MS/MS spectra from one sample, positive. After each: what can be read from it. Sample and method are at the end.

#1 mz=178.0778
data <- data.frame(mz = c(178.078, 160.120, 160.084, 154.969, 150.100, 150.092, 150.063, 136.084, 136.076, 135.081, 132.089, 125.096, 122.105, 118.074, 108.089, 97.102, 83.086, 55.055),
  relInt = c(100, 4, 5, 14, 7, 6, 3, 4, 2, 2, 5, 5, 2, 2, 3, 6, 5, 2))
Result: No confident formula. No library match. Elutes at 9.0 min.

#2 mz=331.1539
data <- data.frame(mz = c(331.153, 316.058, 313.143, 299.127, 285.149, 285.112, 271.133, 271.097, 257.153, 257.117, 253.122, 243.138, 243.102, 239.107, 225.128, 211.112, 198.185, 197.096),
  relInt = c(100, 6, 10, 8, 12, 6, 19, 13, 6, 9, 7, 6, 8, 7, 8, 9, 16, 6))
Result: Mass differences fit CH2O2 to 285.149, C2H4O2 to 271.133, C2H2O3 to 257.153. No confident formula. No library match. Elutes at 9.2 min.

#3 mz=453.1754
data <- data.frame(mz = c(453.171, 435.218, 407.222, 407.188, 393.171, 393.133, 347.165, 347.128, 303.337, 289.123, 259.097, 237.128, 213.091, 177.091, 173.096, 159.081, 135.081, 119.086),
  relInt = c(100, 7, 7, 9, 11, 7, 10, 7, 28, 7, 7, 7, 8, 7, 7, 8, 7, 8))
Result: Low-mass fragments fit 135.081 C9H11O+, 119.086 C9H11+. No confident formula. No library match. Elutes at 8.9 min.

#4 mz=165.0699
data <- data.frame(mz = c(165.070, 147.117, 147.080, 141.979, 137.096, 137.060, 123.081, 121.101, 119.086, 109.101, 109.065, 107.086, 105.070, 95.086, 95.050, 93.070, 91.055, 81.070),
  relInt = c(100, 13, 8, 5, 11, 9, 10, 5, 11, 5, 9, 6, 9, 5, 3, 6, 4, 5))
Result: Low-mass fragments fit 91.055 C7H7+. Commonly read as 91.055 (benzyl or tropylium), though other structures fit. No confident formula. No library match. Elutes at 9.2 min.

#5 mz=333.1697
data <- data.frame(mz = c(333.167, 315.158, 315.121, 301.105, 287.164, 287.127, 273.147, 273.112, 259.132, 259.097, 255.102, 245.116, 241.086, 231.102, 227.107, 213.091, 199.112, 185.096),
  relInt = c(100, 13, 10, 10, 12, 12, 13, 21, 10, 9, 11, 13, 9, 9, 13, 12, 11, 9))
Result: Mass differences fit CH2O2 to 287.164. No confident formula. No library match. Elutes at 8.9 min.

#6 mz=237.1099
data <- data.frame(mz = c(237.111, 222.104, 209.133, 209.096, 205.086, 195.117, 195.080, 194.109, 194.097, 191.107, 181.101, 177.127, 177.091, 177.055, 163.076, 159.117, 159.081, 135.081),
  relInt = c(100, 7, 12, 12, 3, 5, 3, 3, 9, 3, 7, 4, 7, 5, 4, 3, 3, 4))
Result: No confident formula. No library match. Elutes at 8.7 min.

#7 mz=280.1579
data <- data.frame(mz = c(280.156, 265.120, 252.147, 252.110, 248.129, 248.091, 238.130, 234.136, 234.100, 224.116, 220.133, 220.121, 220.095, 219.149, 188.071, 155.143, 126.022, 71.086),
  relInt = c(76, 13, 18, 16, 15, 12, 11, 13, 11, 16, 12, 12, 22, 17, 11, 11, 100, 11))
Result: Low-mass fragments fit 155.143 C10H19O+, 71.086 C5H11+. No confident formula. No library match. Elutes at 8.9 min.

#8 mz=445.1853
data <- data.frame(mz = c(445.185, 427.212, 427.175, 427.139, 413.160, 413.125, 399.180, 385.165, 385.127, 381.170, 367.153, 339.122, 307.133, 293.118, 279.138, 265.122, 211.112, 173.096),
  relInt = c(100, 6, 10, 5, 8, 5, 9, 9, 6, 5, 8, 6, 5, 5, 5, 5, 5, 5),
  assignment = c("C24H29O8+ (precursor)", NA, "C24H27O7+ loss of H2O", NA, "C23H25O7+ loss of CH4O", NA, "C23H27O6+ loss of CH2O2", "C22H25O6+ loss of C2H4O2", NA, "C23H25O5+ loss of CH2O2 + H2O", NA, NA, NA, "C19H17O3+", "C19H19O2+", "C18H17O2+", "C15H15O+", "C12H13O+"))
Result: Ion formula probably C24H29O8+. Elutes at 8.8 min.

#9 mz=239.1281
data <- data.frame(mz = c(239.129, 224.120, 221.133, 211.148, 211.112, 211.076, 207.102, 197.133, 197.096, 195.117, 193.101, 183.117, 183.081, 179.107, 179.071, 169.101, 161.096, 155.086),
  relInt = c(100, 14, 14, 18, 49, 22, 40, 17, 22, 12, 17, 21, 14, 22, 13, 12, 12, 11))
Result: Ion formula probably C13H19O4+. This ion alone may not settle the call. Elutes at 8.8 min.

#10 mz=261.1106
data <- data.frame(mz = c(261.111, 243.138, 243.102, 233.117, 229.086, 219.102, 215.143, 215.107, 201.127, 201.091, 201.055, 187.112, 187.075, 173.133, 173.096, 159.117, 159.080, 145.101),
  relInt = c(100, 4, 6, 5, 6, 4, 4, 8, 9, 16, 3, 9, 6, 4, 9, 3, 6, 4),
  assignment = c("C13H18NaO4+ (precursor)", NA, NA, NA, NA, "C13H15O3+ loss of H3NaO", NA, NA, NA, "C13H13O2+ loss of H5NaO2", NA, "C13H15O+ loss of H3NaO3", "C12H11O2+ loss of CH7NaO2", NA, "C12H13O+ loss of CH5NaO3", "C12H15+", "C11H11O+", "C11H13+"))
Result: Ion formula probably C13H18NaO4+. Elutes at 9.1 min.

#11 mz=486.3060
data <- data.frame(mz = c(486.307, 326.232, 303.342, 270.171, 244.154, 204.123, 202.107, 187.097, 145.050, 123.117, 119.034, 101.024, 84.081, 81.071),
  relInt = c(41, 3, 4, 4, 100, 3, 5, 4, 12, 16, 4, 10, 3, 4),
  assignment = c("C25H44NO8+ (precursor)", NA, NA, NA, "C12H22NO4+", NA, "C9H16NO4+", NA, "C6H9O4+", "C9H15+", NA, "C4H5O3+", NA, NA))
Result: Ion formula probably C25H44NO8+. Elutes at 9.2 min.
Ranked candidates for C25H43NO8 [M+H]+: 11% CC(C)OC(=O)CCC(=O)OCCN1C(C)(C)CC(OC(=O)CCC(=O)OC(C)C)CC1(C)C (in silico); 89% none of these

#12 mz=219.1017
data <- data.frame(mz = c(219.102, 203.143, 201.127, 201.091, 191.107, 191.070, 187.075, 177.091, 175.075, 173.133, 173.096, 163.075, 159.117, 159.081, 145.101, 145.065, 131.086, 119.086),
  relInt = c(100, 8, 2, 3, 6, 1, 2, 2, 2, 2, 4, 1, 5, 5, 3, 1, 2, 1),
  assignment = c("C13H15O3+ (precursor)", NA, NA, "C13H13O2+ loss of H2O", "C12H15O2+ loss of CO", "C11H11O3+ loss of C2H4", "C12H11O2+ loss of CH4O", "C11H13O2+ loss of C2H2O", "C11H11O2+ loss of C2H4O", NA, "C12H13O+ loss of CH2O2", "C10H11O2+ loss of C3H4O", NA, "C11H11O+ loss of C2H4O2", "C11H13+ loss of C2H2O3", "C10H9O+ loss of C3H6O2", "C10H11+ loss of C3H4O3", "C9H11+"))
Result: Composition C13H15O3+; not identified further. Elutes at 9.1 min.

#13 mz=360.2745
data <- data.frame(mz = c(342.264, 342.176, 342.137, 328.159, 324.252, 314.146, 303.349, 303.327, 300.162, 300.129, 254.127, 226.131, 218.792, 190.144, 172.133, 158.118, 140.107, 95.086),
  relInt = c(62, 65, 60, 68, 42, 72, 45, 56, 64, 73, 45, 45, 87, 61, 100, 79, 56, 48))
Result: C19H38NO5+; most likely C19H37NO5 as [M+H]+. No structure assigned. Elutes at 9.2 min.

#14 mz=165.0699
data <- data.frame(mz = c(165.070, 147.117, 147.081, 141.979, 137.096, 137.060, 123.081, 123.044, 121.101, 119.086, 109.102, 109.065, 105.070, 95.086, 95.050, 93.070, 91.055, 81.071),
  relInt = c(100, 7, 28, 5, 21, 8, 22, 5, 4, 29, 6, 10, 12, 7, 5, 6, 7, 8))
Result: Low-mass fragments fit 91.055 C7H7+. Commonly read as 91.055 (benzyl or tropylium), though other structures fit. No confident formula. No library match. Elutes at 8.7 min.

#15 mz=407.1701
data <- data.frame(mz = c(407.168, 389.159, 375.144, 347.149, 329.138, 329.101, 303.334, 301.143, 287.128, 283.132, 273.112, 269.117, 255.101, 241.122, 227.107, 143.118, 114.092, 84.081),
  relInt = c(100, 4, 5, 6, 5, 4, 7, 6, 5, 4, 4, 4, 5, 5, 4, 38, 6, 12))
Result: Mass differences fit CH4O to 375.144, C6H12O6 to 227.107. Low-mass fragments fit 143.118 C7H15N2O+, 114.092 C6H12NO+, 84.081 C5H10N+. Commonly read as 84.081 (lysine or pipecolate immonium), though other structures fit. No confident formula. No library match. Elutes at 8.9 min.

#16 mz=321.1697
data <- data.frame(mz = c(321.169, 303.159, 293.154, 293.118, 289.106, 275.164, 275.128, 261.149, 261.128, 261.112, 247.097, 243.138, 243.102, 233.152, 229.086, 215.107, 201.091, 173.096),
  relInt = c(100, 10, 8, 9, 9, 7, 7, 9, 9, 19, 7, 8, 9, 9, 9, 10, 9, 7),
  assignment = c("C18H25O5+ (precursor)", NA, NA, NA, NA, NA, "C16H19O4+ loss of C2H6O", "C16H21O3+ loss of C2H4O2", NA, "C15H17O4+ loss of C3H8O", "C14H15O4+ loss of C4H10O", "C16H19O2+ loss of C2H6O3", "C15H15O3+ loss of C3H10O2", NA, NA, "C14H15O2+", "C13H13O2+", "C12H13O+"))
Result: C18H25O5+; most likely C18H24O5 as [M+H]+. No structure assigned. A better scan would help confirm this. Elutes at 8.9 min.
Ranked candidates for C18H24O5 [M+H]+: 5% Zearalanone, CC1CCCC(=O)CCCCCc2cc(O)cc(O)c2C(=O)O1; 3% Tricycloalternarene a, CC(CCC(=O)O)C1=CCC2(C)OC3=C(CC12)C(=O)C(O)CC3; 3% Tricycloalternarene L, CC(CCC(=O)O)C1=CCC2(C)OC3=C(CC12)C(=O)CCC3O; 89% none of these

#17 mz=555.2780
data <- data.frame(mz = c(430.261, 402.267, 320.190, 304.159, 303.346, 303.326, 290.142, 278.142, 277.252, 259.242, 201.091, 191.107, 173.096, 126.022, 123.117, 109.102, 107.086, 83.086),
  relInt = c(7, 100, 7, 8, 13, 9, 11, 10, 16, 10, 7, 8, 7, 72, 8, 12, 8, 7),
  assignment = c(NA, "C21H40NO4S+", "C15H30NO4S+", "C14H26NO4S+", NA, NA, NA, NA, "C19H33O+", "C19H31+", "C13H13O2+", "C12H15O2+", "C12H13O+", "C2H8NO3S+", "C9H15+", "C8H13+", "C8H11+", "C6H11+"))
Result: C24H47N2O8S2+; most likely C24H46N2O8S2 as [M+H]+. No structure assigned. Elutes at 9.0 min.

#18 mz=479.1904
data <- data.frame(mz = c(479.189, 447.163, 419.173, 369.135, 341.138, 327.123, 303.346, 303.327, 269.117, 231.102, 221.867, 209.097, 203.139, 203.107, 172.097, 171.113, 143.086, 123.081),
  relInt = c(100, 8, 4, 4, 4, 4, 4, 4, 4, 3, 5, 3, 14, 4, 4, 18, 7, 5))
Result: Low-mass fragments fit 143.086 C11H11+, 123.081 C8H11O+. No confident formula. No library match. Elutes at 9.0 min.

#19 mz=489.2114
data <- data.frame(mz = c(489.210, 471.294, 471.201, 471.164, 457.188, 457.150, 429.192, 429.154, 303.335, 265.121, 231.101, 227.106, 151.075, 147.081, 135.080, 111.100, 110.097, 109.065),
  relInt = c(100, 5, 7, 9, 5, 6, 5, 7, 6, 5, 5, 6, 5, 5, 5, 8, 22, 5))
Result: Mass differences fit CH4O to 457.188, C2H4O2 to 429.192. Low-mass fragments fit 110.097 C7H12N+, 109.065 C7H9O+. No confident formula. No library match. Elutes at 8.9 min.

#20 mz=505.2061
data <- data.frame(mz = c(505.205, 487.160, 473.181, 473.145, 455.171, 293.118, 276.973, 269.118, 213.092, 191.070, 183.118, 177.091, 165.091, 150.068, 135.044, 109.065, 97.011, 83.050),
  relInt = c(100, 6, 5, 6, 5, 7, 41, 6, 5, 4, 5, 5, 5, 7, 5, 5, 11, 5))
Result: Mass differences fit CH4O to 473.181. Low-mass fragments fit 109.065 C7H9O+, 83.050 C5H7O+. No confident formula. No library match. Elutes at 8.7 min.

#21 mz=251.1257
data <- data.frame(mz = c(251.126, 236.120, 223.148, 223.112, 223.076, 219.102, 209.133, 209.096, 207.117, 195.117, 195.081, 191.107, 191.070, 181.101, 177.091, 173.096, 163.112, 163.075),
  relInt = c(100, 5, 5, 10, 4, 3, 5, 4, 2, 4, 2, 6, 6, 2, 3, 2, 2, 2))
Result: C12H20NaO4+; most likely C12H20O4 as [M+Na]+. No structure assigned. Elutes at 9.2 min.

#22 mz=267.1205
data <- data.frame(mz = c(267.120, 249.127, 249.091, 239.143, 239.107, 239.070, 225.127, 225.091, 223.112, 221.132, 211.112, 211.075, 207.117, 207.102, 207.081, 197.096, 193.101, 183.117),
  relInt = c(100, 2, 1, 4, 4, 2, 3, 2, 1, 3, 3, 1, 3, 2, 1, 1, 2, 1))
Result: Likely calcium adduct ion: CaC12H23N2S+. Elutes at 9.0 min.

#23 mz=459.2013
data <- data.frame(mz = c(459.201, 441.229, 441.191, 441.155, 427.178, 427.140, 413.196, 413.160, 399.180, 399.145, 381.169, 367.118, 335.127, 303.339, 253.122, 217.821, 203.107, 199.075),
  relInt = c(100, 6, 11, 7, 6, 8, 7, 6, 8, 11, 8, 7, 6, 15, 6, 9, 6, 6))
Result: Composition C25H31O8+; not identified further. Elutes at 8.8 min.

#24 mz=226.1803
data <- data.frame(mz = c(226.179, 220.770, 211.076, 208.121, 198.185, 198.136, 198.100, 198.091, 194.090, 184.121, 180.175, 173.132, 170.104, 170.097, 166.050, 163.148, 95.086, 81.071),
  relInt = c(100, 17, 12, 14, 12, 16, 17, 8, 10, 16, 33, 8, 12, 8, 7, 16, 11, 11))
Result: Mass differences fit CO to 198.185, CH2O2 to 180.175. Low-mass fragments fit 163.148 C12H19+, 95.086 C7H11+, 81.071 C6H9+. No confident formula. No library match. Elutes at 9.0 min.

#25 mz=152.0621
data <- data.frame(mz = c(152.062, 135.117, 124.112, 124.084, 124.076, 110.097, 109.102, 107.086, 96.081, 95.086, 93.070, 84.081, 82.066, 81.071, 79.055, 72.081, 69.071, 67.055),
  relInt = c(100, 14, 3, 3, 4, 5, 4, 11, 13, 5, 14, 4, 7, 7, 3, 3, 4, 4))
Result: Low-mass fragments fit 72.081 C4H10N+. No confident formula. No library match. Elutes at 9.1 min.

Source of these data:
Listed for the study as a whole: Synechococcus, environmental samples
MS platform: Orbitrap QExactive HF
Preparation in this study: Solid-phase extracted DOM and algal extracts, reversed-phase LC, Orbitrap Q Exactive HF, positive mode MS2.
Material: marine DOM
Project: DOM Interlab-LCMS 2021 - lab15
Keywords: DOM, Interlab Study
MassIVE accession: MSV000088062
